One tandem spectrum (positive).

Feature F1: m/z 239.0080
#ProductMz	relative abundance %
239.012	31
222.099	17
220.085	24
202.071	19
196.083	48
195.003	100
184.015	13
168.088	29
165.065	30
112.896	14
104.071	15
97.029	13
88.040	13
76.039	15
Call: Small ions: 88.040 C3H6NO2+, 76.039 C2H6NO2+. No confident formula. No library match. Elutes at 0.4 min.

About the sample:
Source: Mus musculus
Acquired on: Q-Exactive
Preparation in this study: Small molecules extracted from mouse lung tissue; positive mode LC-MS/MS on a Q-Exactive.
This injection: genotype: LDLR knockout; medium: high-fat diet; time: 6 weeks; material: lung tissue; latitude and longitude as deposited: 32.84 N, 117.26 W; method: positive mode LC-MS/MS, Q-Exactive; treatment: intermittent hypoxia/hypercapnia (IHH); setting: In chamber
Study: Mouse Lung Tissue Extract
Accession: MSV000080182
